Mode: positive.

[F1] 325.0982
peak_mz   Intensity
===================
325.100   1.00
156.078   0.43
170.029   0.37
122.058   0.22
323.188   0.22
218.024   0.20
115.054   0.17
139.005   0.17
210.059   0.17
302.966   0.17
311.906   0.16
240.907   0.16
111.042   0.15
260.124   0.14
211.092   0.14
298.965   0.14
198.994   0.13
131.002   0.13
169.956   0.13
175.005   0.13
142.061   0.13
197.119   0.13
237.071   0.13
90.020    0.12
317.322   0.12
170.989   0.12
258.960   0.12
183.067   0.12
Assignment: No annotation. Retention time: 213 s.

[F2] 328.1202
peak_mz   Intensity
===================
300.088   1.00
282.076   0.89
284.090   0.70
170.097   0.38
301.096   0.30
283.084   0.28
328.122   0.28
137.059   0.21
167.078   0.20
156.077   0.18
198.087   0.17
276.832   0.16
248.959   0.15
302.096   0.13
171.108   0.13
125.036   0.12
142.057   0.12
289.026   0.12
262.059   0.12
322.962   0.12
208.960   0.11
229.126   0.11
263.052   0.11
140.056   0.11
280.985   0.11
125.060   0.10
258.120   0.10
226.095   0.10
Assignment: Losses from the precursor: C2H4 to 300.088. Retention time: 215 s.

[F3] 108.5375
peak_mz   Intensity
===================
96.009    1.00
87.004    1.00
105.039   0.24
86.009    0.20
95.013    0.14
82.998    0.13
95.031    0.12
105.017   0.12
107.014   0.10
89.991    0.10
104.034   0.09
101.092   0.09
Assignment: Unassigned. Retention time: 223 s.

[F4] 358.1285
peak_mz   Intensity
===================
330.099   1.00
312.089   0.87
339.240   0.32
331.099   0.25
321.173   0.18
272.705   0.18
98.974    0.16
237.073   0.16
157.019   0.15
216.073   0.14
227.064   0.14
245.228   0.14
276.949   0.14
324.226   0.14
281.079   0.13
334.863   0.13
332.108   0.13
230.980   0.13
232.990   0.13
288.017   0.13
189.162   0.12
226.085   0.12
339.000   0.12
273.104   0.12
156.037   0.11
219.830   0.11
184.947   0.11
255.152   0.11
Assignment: Losses from the precursor: C5H8O4 to 226.085. Retention time: 225 s.

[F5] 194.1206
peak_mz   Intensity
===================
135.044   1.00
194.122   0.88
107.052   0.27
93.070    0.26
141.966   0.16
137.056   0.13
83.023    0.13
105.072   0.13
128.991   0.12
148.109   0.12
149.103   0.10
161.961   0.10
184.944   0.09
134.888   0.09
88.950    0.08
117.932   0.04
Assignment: Unknown. Retention time: 228 s.

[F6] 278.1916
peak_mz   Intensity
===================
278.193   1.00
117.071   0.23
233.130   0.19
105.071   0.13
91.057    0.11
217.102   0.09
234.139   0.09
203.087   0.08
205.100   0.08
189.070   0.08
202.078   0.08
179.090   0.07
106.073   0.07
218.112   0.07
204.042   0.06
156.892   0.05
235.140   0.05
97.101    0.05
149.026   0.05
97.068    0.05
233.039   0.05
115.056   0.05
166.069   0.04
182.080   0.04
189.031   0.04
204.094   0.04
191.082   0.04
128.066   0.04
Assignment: The ion is C20H24N+. Retention time: 233 s.

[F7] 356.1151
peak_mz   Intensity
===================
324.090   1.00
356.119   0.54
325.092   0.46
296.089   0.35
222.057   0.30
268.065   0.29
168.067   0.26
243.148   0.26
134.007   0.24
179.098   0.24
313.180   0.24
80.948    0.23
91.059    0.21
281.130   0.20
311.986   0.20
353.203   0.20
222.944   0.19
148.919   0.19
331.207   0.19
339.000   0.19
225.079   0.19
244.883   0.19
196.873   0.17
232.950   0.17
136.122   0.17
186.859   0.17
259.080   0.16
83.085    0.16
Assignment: Losses from the precursor: CH4O to 324.090. Retention time: 236 s.

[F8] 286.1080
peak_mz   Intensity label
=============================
268.096   1.00      C16H14NO3+ (loss of H2O)
184.112   0.24      C13H14N+
212.108   0.23      C14H14NO+ (loss of C2H2O3)
286.111   0.08      precursor
269.103   0.06
113.062   0.05
213.117   0.05
Assignment: Likely Coumarin 343, O=C(O)c1cc2cc3c4c(c2oc1=O)CCCN4CCC3 (C16H15NO4, [M+H]+). Likely class: Coumarins and derivatives. Estimated probability 0.80. Retention time: 237 s.
Structure candidates for C16H15NO4 [M+H]+, most likely first: Coumarin 343, O=C(O)c1cc2cc3c4c(c2oc1=O)CCCN4CCC3 (0.80) | other (0.20)

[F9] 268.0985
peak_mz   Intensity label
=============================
268.099   1.00      precursor
184.114   0.40      C13H14N+ (loss of C3O3)
212.108   0.16      C14H14NO+ (loss of C2O2)
156.082   0.11      C11H10N+
185.119   0.07
182.096   0.05      C13H12N+ (loss of C3H2O3)
213.110   0.04
154.065   0.04      C11H8N+
196.118   0.02
128.062   0.02
157.086   0.02
129.069   0.02
141.065   0.02
168.084   0.02
155.069   0.02
Assignment: Tentative composition C16H14NO3+. Another ion of the same compound would help confirm this. Estimated probability 0.77. Retention time: 241 s.

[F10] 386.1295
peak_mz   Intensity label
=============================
386.132   1.00      precursor
229.111   0.25      C14H15NO2+•
230.117   0.09      C14H16NO2+
214.087   0.06      C13H12NO2+
215.092   0.05
231.123   0.04
320.148   0.04
157.049   0.04      C5H7N3O3+•
108.046   0.04
311.078   0.03
92.050    0.03      C6H6N+
185.086   0.03      C7H13N4S+
232.121   0.03
328.057   0.02
172.060   0.02
156.010   0.02
186.091   0.02
307.145   0.02
153.081   0.02
331.983   0.02
173.064   0.02      C8H13O2S+
306.952   0.02
270.978   0.02
271.083   0.02      C13H11N4O3+
293.076   0.02      C17H13N2OS+ (loss of CH7N3O2)
91.054    0.02      C7H7+
102.968   0.02
112.920   0.02
Assignment: Tentative composition C18H20N5O3S+. Estimated probability 0.68. Retention time: 251 s.

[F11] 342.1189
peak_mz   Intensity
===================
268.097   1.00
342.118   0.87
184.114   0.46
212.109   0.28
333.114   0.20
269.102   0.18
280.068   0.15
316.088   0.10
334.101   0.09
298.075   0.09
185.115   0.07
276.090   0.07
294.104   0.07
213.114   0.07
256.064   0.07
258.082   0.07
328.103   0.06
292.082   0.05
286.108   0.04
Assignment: Likely metal adduct ion. Estimated probability 0.51. Retention time: 264 s.

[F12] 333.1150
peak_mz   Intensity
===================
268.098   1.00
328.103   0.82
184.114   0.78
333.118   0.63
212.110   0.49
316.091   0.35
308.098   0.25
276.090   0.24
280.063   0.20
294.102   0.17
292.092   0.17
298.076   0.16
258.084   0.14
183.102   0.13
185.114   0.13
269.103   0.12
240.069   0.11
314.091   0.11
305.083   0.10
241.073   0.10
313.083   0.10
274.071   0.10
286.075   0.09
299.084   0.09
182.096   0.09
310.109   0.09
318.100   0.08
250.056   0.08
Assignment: Likely metal adduct ion. Estimated probability 0.62. Retention time: 266 s.

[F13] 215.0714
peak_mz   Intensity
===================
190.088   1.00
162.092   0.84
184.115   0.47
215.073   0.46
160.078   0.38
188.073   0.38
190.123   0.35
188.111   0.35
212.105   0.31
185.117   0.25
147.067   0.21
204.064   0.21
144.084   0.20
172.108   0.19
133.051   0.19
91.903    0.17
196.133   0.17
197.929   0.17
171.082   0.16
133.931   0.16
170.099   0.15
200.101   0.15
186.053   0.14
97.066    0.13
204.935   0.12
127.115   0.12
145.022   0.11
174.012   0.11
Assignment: Losses from the precursor: CO2 to 171.082. Retention time: 266 s.

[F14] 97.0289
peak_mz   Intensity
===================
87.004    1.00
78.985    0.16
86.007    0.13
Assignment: Tentative composition C5H5O2+. Retention time: 270 s.

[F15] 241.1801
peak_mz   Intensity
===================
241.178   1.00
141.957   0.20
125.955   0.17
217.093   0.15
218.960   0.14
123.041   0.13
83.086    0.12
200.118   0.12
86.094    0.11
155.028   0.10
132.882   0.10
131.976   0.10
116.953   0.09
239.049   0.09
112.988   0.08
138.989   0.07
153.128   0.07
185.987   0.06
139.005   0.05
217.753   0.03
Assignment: Unknown. Retention time: 290 s.

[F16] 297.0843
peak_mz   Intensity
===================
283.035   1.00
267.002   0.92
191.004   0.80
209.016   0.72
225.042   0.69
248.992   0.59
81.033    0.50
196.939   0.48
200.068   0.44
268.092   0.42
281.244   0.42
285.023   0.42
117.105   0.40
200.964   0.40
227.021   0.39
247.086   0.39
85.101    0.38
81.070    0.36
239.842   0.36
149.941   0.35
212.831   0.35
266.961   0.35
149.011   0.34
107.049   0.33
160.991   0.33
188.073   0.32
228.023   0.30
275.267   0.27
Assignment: No annotation. Retention time: 292 s.

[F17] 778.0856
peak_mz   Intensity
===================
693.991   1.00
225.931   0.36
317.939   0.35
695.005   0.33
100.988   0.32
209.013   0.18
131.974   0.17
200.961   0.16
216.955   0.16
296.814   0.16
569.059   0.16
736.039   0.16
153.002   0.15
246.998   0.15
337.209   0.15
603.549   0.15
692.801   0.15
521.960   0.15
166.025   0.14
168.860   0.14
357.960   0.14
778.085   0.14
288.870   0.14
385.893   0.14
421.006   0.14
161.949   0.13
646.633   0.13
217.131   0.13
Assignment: Losses from the precursor: C3H6 to 736.039. Retention time: 311 s.

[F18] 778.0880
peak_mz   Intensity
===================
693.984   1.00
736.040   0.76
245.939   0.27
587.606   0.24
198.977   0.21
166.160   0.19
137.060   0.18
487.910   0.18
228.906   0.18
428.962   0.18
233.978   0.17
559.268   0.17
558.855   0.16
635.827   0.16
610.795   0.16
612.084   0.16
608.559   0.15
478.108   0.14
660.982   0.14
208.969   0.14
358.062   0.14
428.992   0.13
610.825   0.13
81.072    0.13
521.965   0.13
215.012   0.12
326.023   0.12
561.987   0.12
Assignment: Losses from the precursor: C3H6 to 736.040. Retention time: 346 s.

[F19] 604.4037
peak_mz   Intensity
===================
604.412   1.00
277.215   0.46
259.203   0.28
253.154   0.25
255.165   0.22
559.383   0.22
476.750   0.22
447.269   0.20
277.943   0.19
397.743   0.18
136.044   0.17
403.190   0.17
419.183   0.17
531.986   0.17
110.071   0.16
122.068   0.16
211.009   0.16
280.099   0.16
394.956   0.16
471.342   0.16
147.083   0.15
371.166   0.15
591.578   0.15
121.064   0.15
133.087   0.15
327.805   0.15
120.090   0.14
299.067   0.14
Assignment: Losses from the precursor: CH3NO to 559.383. Retention time: 360 s.

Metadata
Acquired on: maXis
Study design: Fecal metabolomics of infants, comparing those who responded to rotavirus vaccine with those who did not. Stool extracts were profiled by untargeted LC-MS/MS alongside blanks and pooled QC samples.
Run type: pooled QC
Data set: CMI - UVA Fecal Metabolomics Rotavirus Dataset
Keywords: CMI, GNPS, Fecal, Metabolomics
